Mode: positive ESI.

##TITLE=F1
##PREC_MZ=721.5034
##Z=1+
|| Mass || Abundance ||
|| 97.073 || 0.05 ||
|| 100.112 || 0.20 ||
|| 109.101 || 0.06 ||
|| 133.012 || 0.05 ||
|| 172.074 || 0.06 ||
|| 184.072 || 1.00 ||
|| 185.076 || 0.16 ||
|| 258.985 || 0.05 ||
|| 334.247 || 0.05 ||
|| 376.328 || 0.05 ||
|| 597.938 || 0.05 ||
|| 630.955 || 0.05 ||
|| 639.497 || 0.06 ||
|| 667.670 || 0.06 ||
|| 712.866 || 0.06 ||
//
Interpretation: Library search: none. Formula: undetermined. Small ions: 109.101 C8H13+, 100.112 C6H14N+. Eluted at 76.3 min.

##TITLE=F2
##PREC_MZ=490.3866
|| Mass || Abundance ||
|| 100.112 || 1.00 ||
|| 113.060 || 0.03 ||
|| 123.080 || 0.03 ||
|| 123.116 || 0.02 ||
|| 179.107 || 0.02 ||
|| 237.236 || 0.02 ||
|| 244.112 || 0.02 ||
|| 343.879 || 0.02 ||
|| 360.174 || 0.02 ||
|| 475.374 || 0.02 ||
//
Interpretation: Best ion formula, uncertain: C30H52NO4+. This scan alone may not settle the call. Confidence 0.81. Eluted at 76.5 min.
Peaks: 100.112: C6H14N+

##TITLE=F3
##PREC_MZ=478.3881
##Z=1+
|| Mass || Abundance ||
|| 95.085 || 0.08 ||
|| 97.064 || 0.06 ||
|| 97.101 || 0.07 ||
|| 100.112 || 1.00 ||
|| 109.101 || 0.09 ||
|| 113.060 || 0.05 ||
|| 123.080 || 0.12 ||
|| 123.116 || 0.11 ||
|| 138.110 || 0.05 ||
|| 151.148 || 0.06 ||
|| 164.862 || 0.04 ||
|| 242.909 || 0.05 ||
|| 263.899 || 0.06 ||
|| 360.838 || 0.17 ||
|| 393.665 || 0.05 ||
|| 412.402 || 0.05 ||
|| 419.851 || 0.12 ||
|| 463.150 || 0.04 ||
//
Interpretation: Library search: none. Candidate ion formulas, none certain: C29H52NO4+, score 0.32. Small ions: 151.148 C11H19+, 123.116 C9H15+, 123.080 C8H11O+, 109.101 C8H13+, 100.112 C6H14N+, 97.101 C7H13+, 97.064 C6H9O+, 95.085 C7H11+. Eluted at 76.6 min.

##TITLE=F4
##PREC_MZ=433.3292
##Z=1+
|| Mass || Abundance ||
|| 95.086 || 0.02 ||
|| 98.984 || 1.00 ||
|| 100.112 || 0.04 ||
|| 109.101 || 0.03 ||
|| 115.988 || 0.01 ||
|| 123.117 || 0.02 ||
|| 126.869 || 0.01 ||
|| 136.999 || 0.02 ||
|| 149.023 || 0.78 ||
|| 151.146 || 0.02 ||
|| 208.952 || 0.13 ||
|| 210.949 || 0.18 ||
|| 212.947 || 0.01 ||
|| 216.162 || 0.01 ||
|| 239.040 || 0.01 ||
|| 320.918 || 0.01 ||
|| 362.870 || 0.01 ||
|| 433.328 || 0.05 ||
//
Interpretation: Best ion formula, uncertain: C27H45O4+. Much of the strong signal is not assigned to this ion. Eluted at 76.7 min.

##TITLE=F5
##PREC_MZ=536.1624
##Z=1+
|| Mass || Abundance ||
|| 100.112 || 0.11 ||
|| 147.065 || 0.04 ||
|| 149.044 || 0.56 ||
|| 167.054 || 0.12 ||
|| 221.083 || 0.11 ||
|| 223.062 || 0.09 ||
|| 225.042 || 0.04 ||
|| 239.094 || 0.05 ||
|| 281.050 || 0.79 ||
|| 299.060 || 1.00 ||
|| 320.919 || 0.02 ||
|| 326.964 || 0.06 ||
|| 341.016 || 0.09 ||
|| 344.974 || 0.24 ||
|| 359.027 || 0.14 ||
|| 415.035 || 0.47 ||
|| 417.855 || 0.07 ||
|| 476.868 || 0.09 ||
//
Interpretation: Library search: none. Formula: undetermined. Small ions: 149.044 C5H9O5+, 100.112 C6H14N+. Eluted at 76.9 min.

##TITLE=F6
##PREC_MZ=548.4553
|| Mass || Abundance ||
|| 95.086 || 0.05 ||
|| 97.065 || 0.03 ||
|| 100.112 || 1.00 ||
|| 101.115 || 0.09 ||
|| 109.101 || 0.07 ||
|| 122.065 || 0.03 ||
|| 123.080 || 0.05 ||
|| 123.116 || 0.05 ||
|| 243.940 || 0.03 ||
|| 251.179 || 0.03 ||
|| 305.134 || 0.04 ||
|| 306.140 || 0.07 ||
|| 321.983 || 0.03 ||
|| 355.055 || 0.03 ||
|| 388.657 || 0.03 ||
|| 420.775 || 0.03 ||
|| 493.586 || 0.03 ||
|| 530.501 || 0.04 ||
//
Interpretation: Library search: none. Candidate ion formulas, none certain: C34H63NO2P+, score 0.12. Small ions: 123.116 C9H15+, 109.101 C8H13+, 100.112 C6H14N+. Eluted at 76.8 min.

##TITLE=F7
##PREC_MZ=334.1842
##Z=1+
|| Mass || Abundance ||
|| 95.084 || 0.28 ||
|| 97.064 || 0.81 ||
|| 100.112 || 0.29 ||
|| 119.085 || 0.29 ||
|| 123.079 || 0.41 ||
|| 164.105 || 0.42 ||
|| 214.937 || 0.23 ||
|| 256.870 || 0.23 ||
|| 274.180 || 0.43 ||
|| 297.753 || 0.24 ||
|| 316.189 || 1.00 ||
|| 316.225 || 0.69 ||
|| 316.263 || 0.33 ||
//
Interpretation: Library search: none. Formula: undetermined. Small ions: 119.085 C9H11+, 100.112 C6H14N+, 97.064 C6H9O+. Eluted at 76.7 min.

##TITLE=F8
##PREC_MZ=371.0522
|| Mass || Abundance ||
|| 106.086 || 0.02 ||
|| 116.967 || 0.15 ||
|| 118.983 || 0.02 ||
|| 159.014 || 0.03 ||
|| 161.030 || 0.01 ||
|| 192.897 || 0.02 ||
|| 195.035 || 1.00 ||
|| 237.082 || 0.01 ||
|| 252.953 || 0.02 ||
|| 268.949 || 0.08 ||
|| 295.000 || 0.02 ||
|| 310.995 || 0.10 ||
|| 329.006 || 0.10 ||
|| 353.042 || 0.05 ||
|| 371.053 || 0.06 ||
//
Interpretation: Likely metal adduct ion. Confidence 0.78. Eluted at 76.3 min.

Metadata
Source: Mus musculus
Instrument: LTQ Orbitrap Velos Pro
Sample metadata: material: lung; time: 1 days; method: lipidomics LC-MS/MS positive mode, LTQ Orbitrap Velos Pro
Project: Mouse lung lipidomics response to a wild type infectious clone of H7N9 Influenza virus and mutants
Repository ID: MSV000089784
